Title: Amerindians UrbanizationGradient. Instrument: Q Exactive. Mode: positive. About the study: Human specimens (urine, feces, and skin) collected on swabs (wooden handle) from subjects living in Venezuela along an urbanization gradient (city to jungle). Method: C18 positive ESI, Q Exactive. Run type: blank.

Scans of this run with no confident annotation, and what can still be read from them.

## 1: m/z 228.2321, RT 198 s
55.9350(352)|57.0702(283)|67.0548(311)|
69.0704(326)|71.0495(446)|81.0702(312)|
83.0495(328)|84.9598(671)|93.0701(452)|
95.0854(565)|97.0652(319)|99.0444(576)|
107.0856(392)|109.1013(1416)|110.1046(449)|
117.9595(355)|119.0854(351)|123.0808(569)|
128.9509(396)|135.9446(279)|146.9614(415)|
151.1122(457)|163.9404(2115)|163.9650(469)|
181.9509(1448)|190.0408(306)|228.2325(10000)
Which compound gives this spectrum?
Best ion formula, uncertain: C14H30NO+. A better scan would help confirm this.

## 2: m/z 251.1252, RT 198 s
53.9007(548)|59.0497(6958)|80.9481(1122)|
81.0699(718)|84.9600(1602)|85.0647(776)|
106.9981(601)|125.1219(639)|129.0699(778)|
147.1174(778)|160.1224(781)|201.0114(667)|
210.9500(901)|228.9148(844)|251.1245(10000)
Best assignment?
Low-mass fragments fit 81.0699 C6H9+, 59.0497 C3H7O+.

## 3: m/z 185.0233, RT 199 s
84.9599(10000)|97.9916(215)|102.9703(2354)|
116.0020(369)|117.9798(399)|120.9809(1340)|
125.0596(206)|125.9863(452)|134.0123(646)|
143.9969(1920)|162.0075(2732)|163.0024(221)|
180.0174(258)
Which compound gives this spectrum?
Reads as calcium adduct ion (CaC5H9N2O3+).

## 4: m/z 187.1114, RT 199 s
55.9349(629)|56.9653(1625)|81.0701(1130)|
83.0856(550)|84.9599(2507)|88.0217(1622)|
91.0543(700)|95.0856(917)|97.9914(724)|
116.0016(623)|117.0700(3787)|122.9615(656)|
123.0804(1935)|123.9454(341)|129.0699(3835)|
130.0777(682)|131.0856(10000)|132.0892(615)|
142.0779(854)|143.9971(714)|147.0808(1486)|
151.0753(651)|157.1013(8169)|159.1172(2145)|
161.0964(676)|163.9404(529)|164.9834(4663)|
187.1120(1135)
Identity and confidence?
Best ion formula, uncertain: C13H15O+.
Fragment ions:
81.0701: C6H9+
83.0856: C6H11+
91.0543: C7H7+ loss of C6H8O
95.0856: C7H11+ loss of C6H4O
117.0700: C9H9+ loss of C4H6O
123.0804: C8H11O+ loss of C5H4
129.0699: C10H9+ loss of C3H6O
131.0856: C10H11+ loss of C3H4O
147.0808: C10H11O+ loss of C3H4
157.1013: C12H13+ loss of CH2O
159.1172: C12H15+ loss of CO
161.0964: C11H13O+ loss of C2H2
187.1120: C13H15O+ (precursor)

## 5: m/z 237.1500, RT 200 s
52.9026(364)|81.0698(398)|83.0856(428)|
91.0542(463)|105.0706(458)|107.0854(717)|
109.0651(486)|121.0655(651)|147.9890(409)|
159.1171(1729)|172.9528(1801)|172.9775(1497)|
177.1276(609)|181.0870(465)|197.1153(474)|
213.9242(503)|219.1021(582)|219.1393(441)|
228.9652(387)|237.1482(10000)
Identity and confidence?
C14H21O3+; most likely C14H20O3 as [M+H]+. No structure assigned. A better scan would help confirm this.
Fragment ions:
81.0698: C6H9+
83.0856: C6H11+
91.0542: C7H7+
105.0706: C8H9+
107.0854: C8H11+
109.0651: C7H9O+
121.0655: C8H9O+
159.1171: C12H15+ loss of C2H6O3
177.1276: C12H17O+ loss of C2H4O2
181.0870: C10H13O3+ loss of C4H8
219.1393: C14H19O2+ loss of H2O
237.1482: C14H21O3+ (precursor)

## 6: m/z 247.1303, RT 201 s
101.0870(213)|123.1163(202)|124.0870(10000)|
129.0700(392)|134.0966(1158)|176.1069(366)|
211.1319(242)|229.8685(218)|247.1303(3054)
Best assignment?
C11H15N6O+; most likely C11H14N6O as [M+H]+. No structure assigned.
Fragment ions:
124.0870: C6H10N3+
247.1303: C11H15N6O+ (precursor)

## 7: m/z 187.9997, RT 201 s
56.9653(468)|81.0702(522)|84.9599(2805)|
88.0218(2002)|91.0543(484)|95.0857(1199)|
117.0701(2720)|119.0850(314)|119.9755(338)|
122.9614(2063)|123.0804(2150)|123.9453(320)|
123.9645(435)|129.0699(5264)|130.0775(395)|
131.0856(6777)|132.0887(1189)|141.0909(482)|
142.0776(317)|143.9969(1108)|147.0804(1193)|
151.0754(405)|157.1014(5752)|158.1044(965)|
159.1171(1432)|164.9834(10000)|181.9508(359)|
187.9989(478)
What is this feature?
Likely inorganic or metal-containing ion. A better scan would help confirm this.

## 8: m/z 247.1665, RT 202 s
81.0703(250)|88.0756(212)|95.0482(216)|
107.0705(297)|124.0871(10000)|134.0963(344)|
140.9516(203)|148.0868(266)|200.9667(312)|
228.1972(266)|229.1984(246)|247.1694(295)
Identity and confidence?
Best ion formula, uncertain: C12H19N6+. A better scan would help confirm this.
Fragment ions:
124.0871: C6H10N3+
247.1694: C12H19N6+ (precursor)

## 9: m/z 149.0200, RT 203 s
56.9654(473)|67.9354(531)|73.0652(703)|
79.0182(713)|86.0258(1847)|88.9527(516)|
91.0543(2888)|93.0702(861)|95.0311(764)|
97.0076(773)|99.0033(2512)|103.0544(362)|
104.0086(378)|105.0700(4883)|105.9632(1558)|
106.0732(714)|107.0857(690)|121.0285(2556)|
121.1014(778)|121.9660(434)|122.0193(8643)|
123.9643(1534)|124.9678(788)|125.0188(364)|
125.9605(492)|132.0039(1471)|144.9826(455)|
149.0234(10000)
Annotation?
Low-mass fragments fit 79.0182 C5H3O+.

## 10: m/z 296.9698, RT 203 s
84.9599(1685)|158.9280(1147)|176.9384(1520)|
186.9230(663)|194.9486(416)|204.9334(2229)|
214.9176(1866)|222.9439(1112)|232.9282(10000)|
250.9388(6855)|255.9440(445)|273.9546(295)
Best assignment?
Likely inorganic or metal-containing ion.

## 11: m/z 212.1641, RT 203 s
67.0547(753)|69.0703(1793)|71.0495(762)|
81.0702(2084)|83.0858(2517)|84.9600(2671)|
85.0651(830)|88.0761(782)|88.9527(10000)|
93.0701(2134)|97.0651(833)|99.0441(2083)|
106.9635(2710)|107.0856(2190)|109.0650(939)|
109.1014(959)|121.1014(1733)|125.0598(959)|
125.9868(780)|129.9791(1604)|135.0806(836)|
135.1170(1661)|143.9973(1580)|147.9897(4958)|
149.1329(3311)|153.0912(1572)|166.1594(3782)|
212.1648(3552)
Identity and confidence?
Best ion formula, uncertain: C12H22NO2+.
Fragment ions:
67.0547: C5H7+
69.0703: C5H9+
71.0495: C4H7O+
81.0702: C6H9+
83.0858: C6H11+
85.0651: C5H9O+
88.0761: C4H10NO+
93.0701: C7H9+
97.0651: C6H9O+
99.0441: C5H7O2+
107.0856: C8H11+
109.0650: C7H9O+
109.1014: C8H13+
121.1014: C9H13+ loss of C3H9NO2
125.0598: C7H9O2+ loss of C5H13N
135.0806: C9H11O+ loss of C3H11NO
135.1170: C10H15+ loss of C2H7NO2
149.1329: C11H17+ loss of CH5NO2
153.0912: C9H13O2+ loss of C3H9N
166.1594: C11H20N+ loss of CH2O2
212.1648: C12H22NO2+ (precursor)

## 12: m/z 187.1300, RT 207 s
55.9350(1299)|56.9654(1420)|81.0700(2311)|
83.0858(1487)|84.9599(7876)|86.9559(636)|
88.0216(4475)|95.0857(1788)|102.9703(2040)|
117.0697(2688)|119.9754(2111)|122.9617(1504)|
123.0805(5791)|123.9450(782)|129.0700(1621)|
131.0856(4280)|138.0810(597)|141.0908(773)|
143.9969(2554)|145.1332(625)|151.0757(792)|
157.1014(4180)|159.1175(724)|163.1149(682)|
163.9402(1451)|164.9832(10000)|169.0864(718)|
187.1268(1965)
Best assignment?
Not annotated.

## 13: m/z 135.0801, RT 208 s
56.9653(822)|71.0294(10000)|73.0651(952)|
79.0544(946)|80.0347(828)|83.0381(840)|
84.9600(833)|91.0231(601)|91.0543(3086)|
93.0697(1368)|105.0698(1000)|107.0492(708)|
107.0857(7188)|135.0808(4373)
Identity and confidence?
Ion formula C9H11O+; adduct and structure open.
Fragment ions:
79.0544: C6H7+ loss of C3H4O
91.0543: C7H7+ loss of C2H4O
93.0697: C7H9+ loss of C2H2O
105.0698: C8H9+ loss of CH2O
107.0492: C7H7O+ loss of C2H4
107.0857: C8H11+ loss of CO
135.0808: C9H11O+ (precursor)
Structure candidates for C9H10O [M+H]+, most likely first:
Cinnamic alcohol, OCC=Cc1ccccc1 (9%)
2-Phenylpropanal, CC(C=O)c1ccccc1 (5%)
not listed (86%)

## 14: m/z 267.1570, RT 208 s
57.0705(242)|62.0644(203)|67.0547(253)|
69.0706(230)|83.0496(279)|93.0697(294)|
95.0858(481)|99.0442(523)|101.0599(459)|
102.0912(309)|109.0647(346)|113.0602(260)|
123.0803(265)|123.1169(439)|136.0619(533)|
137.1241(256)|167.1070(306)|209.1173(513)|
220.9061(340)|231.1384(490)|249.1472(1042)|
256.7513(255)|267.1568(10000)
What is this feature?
Best ion formula, uncertain: C13H24NaO4+. This spectrum alone may not be enough to confirm it.
Fragment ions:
57.0705: C4H9+
67.0547: C5H7+
69.0706: C5H9+
83.0496: C5H7O+
93.0697: C7H9+
95.0858: C7H11+
99.0442: C5H7O2+
101.0599: C5H9O2+
109.0647: C7H9O+
113.0602: C6H9O2+
123.0803: C8H11O+
123.1169: C9H15+
167.1070: C10H15O2+
249.1472: C13H22NaO3+ loss of H2O
267.1568: C13H24NaO4+ (precursor)
Structure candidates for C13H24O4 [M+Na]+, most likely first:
Brassylic acid, O=C(O)CCCCCCCCCCCC(=O)O (12%)
12-methoxy-12-oxododecanoic acid, COC(=O)CCCCCCCCCCC(=O)O (3%)
not listed (85%)

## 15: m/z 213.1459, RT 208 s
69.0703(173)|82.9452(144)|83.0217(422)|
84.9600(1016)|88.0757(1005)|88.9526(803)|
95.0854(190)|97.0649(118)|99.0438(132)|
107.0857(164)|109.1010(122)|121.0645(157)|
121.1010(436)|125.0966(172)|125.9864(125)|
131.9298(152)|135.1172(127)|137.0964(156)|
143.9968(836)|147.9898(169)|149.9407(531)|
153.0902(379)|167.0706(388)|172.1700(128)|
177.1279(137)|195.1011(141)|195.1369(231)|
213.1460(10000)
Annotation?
Best ion formula, uncertain: C10H22NaO3+. Another ion of the same compound would help confirm this.

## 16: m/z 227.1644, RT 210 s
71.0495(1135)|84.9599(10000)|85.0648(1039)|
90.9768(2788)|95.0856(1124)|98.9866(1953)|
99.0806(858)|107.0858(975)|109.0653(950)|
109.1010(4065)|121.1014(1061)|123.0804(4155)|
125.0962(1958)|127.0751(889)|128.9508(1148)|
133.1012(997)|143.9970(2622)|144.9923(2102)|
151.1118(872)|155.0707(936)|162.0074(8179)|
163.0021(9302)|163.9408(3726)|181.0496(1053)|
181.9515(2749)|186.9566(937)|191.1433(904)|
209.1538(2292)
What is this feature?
Ion formula C13H23O3+; adduct and structure open. A better scan would help confirm this. Much of the strong signal is not assigned to this ion.

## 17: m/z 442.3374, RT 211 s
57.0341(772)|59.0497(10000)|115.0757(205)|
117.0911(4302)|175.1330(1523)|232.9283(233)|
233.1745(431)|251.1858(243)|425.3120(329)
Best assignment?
[M+NH4]+ of C21H44O8, probably PPG (7), CC(O)COC(C)COC(C)COC(C)COC(C)COC(C)COC(C)CO. Likely class: Organooxygen compounds.
Fragment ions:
57.0341: C3H5O+
59.0497: C3H7O+
117.0911: C6H13O2+
175.1330: C9H19O3+
233.1745: C12H25O4+
Structure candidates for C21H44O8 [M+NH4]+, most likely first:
PPG (7), CC(O)COC(C)COC(C)COC(C)COC(C)COC(C)COC(C)CO (86%)
CC(O)COCC(C)OCC(C)OCC(C)OCC(C)OCC(C)OCC(C)O (3%)
not listed (11%)

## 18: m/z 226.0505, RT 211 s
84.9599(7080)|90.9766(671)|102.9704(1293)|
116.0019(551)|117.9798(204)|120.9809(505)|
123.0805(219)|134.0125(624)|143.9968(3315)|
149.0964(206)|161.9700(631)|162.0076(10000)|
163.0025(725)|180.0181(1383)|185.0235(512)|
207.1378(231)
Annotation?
Reads as calcium adduct ion (CaC7H12N3O3+).

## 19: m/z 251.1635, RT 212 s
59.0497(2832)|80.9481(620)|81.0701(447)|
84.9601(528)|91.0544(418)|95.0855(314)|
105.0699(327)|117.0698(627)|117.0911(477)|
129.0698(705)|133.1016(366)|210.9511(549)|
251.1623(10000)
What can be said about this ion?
Low-mass fragments fit 133.1016 C10H13+, 117.0698 C9H9+, 105.0699 C8H9+, 95.0855 C7H11+, 91.0544 C7H7+, 81.0701 C6H9+, 59.0497 C3H7O+. Tentative formulas, best first: C15H23O3+, score 0.30.
